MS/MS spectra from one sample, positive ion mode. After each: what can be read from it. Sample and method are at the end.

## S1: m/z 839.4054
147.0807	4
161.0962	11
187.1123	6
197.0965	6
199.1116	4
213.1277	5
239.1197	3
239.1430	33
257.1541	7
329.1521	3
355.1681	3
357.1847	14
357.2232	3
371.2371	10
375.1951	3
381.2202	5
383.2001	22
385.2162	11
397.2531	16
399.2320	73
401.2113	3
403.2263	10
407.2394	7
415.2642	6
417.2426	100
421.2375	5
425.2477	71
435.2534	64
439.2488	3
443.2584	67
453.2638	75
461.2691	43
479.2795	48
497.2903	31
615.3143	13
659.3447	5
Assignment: Likely formula C42H62O17 ([M+H]+, ion C42H63O17+). Confidence 0.88. Observed at 264 s.
Peak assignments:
147.0807: C10H11O+
161.0962: C11H13O+
187.1123: C13H15O+
197.0965: C14H13O+
199.1116: C14H15O+
213.1277: C15H17O+
239.1430: C17H19O+
257.1541: C17H21O2+
357.1847: C25H25O2+
371.2371: C27H31O+
381.2202: C28H29O+
383.2001: C27H27O2+
385.2162: C27H29O2+
397.2531: C29H33O+
399.2320: C28H31O2+
403.2263: C27H31O3+
407.2394: C30H31O+
415.2642: C29H35O2+
417.2426: C28H33O3+
421.2375: C27H33O4+
425.2477: C30H33O2+
435.2534: C28H35O4+
443.2584: C30H35O3+
453.2638: C28H37O5+
461.2691: C30H37O4+
479.2795: C30H39O5+
497.2903: C30H41O6+
615.3143: C34H47O10+
659.3447: C36H51O11+

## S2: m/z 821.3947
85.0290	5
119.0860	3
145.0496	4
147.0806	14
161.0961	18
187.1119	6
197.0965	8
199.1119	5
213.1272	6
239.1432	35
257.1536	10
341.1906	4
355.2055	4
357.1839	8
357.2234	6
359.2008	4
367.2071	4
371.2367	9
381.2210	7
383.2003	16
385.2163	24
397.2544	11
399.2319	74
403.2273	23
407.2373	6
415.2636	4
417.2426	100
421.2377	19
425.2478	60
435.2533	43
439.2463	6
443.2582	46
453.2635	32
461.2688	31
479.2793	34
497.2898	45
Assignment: Likely formula C42H60O16 ([M+H]+, ion C42H61O16+). Confidence 0.83. Observed at 264 s.
Peak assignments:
85.0290: C4H5O2+
145.0496: C6H9O4+
147.0806: C10H11O+
161.0961: C11H13O+
187.1119: C13H15O+
197.0965: C14H13O+
199.1119: C14H15O+
213.1272: C15H17O+
239.1432: C17H19O+
257.1536: C17H21O2+
341.1906: C25H25O+
357.1839: C25H25O2+
357.2234: C26H29O+
371.2367: C27H31O+
381.2210: C28H29O+
383.2003: C27H27O2+
385.2163: C27H29O2+
397.2544: C29H33O+
399.2319: C28H31O2+
403.2273: C27H31O3+
407.2373: C30H31O+
415.2636: C29H35O2+
417.2426: C28H33O3+
421.2377: C27H33O4+
425.2478: C30H33O2+
435.2533: C28H35O4+
439.2463: C27H35O5+
443.2582: C30H35O3+
453.2635: C28H37O5+
461.2688: C30H37O4+
479.2793: C30H39O5+
497.2898: C30H41O6+

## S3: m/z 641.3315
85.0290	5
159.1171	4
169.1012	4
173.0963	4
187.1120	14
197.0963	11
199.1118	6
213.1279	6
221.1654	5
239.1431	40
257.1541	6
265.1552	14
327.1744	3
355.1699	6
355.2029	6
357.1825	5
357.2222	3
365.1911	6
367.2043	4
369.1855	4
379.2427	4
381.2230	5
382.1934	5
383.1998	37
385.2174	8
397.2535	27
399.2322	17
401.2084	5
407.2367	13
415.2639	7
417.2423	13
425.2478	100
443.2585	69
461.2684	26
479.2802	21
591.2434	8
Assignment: Ion formula probably C36H49O10+. Confidence 0.83. Observed at 264 s.
Peak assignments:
85.0290: C4H5O2+
159.1171: C12H15+
187.1120: C13H15O+
197.0963: C14H13O+
199.1118: C14H15O+
213.1279: C15H17O+
239.1431: C17H19O+
257.1541: C17H21O2+
385.2174: C27H29O2+
397.2535: C29H33O+
399.2322: C28H31O2+
415.2639: C29H35O2+
417.2423: C28H33O3+
443.2585: C30H35O3+
461.2684: C30H37O4+
479.2802: C30H39O5+

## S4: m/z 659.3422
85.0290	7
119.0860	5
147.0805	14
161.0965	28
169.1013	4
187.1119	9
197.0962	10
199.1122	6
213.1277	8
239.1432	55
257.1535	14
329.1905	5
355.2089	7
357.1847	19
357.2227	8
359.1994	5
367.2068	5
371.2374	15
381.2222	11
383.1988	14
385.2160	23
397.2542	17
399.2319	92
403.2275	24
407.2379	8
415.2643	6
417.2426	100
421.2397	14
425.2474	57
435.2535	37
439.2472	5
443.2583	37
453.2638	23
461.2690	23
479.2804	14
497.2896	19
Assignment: Likely formula C36H50O11 ([M+H]+, ion C36H51O11+). Confidence 0.78. Observed at 265 s.
Peak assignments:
85.0290: C4H5O2+
119.0860: C9H11+
147.0805: C10H11O+
161.0965: C11H13O+
169.1013: C13H13+
187.1119: C13H15O+
197.0962: C14H13O+
199.1122: C14H15O+
213.1277: C15H17O+
239.1432: C17H19O+
257.1535: C17H21O2+
329.1905: C24H25O+
357.1847: C25H25O2+
357.2227: C26H29O+
359.1994: C25H27O2+
371.2374: C27H31O+
403.2275: C27H31O3+
415.2643: C29H35O2+
417.2426: C28H33O3+
421.2397: C27H33O4+
435.2535: C28H35O4+
439.2472: C27H35O5+
453.2638: C28H37O5+
461.2690: C30H37O4+
479.2804: C30H39O5+
497.2896: C30H41O6+

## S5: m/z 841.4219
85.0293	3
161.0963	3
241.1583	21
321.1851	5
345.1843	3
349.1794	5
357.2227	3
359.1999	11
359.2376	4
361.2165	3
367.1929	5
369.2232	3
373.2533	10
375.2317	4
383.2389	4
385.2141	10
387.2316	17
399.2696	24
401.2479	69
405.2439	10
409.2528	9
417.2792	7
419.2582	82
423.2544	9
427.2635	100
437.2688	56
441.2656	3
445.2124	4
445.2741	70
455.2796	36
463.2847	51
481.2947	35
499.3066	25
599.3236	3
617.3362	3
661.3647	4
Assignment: Likely formula C42H64O17 ([M+H]+, ion C42H65O17+). Class: Steroids and steroid derivatives. Confidence 0.80. Observed at 266 s.
Peak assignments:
241.1583: C17H21O+
321.1851: C22H25O2+
349.1794: C23H25O3+
359.1999: C25H27O2+
373.2533: C27H33O+
375.2317: C26H31O2+
387.2316: C27H31O2+
399.2696: C29H35O+
401.2479: C28H33O2+
405.2439: C27H33O3+
409.2528: C30H33O+
417.2792: C29H37O2+
419.2582: C28H35O3+
423.2544: C27H35O4+
427.2635: C30H35O2+
437.2688: C28H37O4+
445.2741: C30H37O3+
455.2796: C28H39O5+
463.2847: C30H39O4+
481.2947: C30H41O5+
499.3066: C30H43O6+
Structure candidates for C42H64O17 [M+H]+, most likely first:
CC(C)(O)CCC(=O)C(C)(O)C1C(O)CC2(C)C3CC=C4C(C=C(OC5OC(CO)C(OC6OC(CO)C(O)C(O)C6O)C(O)C5O)C(=O)C4(C)C)C3(C)C(=O)CC12C: 0.10
CC(C)(CCC(=O)C(C)(O)C1C(O)CC2(C)C3CC=C4C(C=C(OC5OC(CO)C(O)C(O)C5O)C(=O)C4(C)C)C3(C)C(=O)CC12C)OC1OC(CO)C(O)C(O)C1O: 0.05
CC(C)(O)CCC(=O)C(C)(O)C1C(O)CC2(C)C3CC=C4C(C=C(OC5OC(CO)C(O)C(O)C5OC5OC(CO)C(O)C(O)C5O)C(=O)C4(C)C)C3(C)C(=O)CC12C: 0.03
something else: 0.82

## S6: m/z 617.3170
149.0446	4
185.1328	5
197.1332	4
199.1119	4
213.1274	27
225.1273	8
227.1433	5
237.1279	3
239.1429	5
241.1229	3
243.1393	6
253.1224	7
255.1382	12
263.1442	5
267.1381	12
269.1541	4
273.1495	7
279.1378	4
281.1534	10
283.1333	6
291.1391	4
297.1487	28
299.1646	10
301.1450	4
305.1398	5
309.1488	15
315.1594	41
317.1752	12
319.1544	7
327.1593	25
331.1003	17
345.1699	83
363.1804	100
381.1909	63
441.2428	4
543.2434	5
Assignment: Ion formula probably C30H49O13+. Confidence 0.88. Observed at 276 s.
Peak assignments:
185.1328: C14H17+
213.1274: C15H17O+
225.1273: C16H17O+
227.1433: C16H19O+
239.1429: C17H19O+
243.1393: C16H19O2+
253.1224: C17H17O2+
255.1382: C17H19O2+
263.1442: C19H19O+
267.1381: C18H19O2+
269.1541: C18H21O2+
273.1495: C17H21O3+
279.1378: C19H19O2+
281.1534: C19H21O2+
283.1333: C18H19O3+
291.1391: C20H19O2+
297.1487: C19H21O3+
299.1646: C19H23O3+
305.1398: C17H21O5+
309.1488: C20H21O3+
315.1594: C19H23O4+
317.1752: C19H25O4+
319.1544: C18H23O5+
327.1593: C20H23O4+
363.1804: C20H27O6+
381.1909: C20H29O7+
543.2434: C26H39O12+

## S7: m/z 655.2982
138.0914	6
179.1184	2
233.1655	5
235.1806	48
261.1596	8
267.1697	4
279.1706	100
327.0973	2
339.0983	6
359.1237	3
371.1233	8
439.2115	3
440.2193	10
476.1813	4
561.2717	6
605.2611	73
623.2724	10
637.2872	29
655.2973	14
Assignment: Ion formula probably C32H47O14+. A better scan would help confirm this. Some main peaks are unassigned, so the spectrum may be mixed. Observed at 281 s.

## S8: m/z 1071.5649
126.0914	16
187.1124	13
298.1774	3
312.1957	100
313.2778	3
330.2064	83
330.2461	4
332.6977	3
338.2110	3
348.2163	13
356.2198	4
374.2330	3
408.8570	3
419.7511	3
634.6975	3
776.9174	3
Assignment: Ion formula probably C49H87N2O23+. This ion alone may not settle the call. Confidence 0.52. Observed at 291 s.
Peak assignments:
126.0914: C7H12NO+
187.1124: C13H15O+
312.1957: C20H26NO2+
330.2064: C20H28NO3+
348.2163: C20H30NO4+

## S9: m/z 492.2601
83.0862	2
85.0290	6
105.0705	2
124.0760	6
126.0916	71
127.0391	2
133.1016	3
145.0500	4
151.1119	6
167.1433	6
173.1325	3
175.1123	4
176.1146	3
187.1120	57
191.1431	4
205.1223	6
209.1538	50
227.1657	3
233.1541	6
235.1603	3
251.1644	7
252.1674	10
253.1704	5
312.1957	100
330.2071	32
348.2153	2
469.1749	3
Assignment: Ion formula probably C26H38NO8+. Confidence 0.58. Observed at 291 s.
Peak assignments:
85.0290: C4H5O2+
124.0760: C7H10NO+
126.0916: C7H12NO+
151.1119: C10H15O+
167.1433: C11H19O+
187.1120: C13H15O+
205.1223: C13H17O2+
209.1538: C13H21O2+
233.1541: C15H21O2+
251.1644: C15H23O3+
312.1957: C20H26NO2+
330.2071: C20H28NO3+

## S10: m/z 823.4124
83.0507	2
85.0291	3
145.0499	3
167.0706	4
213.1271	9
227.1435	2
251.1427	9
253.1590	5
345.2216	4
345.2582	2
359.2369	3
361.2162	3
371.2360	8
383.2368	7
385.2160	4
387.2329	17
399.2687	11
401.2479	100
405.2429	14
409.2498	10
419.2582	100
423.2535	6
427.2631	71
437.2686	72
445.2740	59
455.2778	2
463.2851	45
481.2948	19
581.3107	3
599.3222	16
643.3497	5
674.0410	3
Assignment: Ion formula probably C42H63O16+. Confidence 0.62. Observed at 292 s.
Peak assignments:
167.0706: C9H11O3+
213.1271: C15H17O+
251.1427: C18H19O+
253.1590: C18H21O+
371.2360: C27H31O+
383.2368: C28H31O+
387.2329: C27H31O2+
399.2687: C29H35O+
401.2479: C28H33O2+
405.2429: C27H33O3+
419.2582: C28H35O3+
423.2535: C27H35O4+
427.2631: C30H35O2+
437.2686: C28H37O4+
445.2740: C30H37O3+
463.2851: C30H39O4+
481.2948: C30H41O5+
599.3222: C34H47O9+
643.3497: C36H51O10+

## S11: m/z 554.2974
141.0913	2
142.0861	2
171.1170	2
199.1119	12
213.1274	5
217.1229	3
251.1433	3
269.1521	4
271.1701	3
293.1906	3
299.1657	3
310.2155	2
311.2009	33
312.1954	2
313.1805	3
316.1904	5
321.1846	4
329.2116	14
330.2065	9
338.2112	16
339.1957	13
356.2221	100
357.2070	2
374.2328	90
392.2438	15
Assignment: Ion formula probably C28H44NO10+. Confidence 0.81. Observed at 299 s.
Peak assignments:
199.1119: C14H15O+
213.1274: C15H17O+
311.2009: C21H27O2+
316.1904: C19H26NO3+
329.2116: C21H29O3+
330.2065: C20H28NO3+
356.2221: C22H30NO3+
374.2328: C22H32NO4+
392.2438: C22H34NO5+

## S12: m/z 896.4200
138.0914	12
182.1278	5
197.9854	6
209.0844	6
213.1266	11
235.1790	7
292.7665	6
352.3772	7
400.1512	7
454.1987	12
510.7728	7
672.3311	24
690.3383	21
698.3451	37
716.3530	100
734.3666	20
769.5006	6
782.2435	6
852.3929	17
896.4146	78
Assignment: Mass differences fit C6H10O5 to 734.3666. Low-mass fragments fit 138.0914 C8H12NO+. Observed at 301 s.

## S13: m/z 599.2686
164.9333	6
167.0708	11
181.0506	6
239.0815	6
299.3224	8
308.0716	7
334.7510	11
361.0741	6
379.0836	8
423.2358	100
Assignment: Likely formula C27H44O13 ([M+Na]+, ion C27H44NaO13+). A better scan would help confirm this. Confidence 0.86. Observed at 302 s.
Peak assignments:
167.0708: C9H11O3+
181.0506: C9H9O4+
361.0741: C12H18NaO11+
379.0836: C12H20NaO12+
423.2358: C21H36NaO7+

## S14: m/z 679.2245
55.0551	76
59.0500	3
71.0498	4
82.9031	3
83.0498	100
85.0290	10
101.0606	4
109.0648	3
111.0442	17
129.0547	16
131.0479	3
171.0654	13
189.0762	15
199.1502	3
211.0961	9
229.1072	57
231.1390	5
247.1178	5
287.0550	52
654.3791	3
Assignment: Ion formula probably C32H39O16+. Confidence 0.83. Observed at 302 s.
Peak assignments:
55.0551: C4H7+
83.0498: C5H7O+
85.0290: C4H5O2+
111.0442: C6H7O2+
129.0547: C6H9O3+
171.0654: C8H11O4+
189.0762: C8H13O5+
211.0961: C11H15O4+
229.1072: C11H17O5+
231.1390: C15H19O2+
247.1178: C11H19O6+
287.0550: C15H11O6+

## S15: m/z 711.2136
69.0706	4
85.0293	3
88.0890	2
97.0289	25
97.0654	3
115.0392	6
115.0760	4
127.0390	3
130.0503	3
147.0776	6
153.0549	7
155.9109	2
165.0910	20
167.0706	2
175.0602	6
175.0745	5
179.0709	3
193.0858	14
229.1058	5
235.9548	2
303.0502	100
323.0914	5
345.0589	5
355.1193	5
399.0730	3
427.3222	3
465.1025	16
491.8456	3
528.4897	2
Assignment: Likely formula C32H38O18 ([M+H]+, ion C32H39O18+). Confidence 0.84. Observed at 302 s.
Peak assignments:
69.0706: C5H9+
97.0289: C5H5O2+
115.0392: C5H7O3+
115.0760: C6H11O2+
153.0549: C8H9O3+
165.0910: C10H13O2+
175.0602: C7H11O5+
193.0858: C11H13O3+
303.0502: C15H11O7+
323.0914: C19H15O5+
355.1193: C20H19O6+
465.1025: C21H21O12+

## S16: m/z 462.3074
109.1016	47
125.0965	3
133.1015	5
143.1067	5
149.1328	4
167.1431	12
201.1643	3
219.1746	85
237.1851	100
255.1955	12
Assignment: Likely formula C23H40O8 ([M+NH4]+, ion C23H44NO8+). A better scan would help confirm this. Confidence 0.87. Observed at 309 s.
Peak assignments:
109.1016: C8H13+
133.1015: C10H13+
143.1067: C8H15O2+
149.1328: C11H17+
167.1431: C11H19O+
219.1746: C15H23O+
237.1851: C15H25O2+
255.1955: C15H27O3+

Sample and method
Sample origin: Arnoglossum plantagineum
Instrument: Orbitrap Fusion
Sample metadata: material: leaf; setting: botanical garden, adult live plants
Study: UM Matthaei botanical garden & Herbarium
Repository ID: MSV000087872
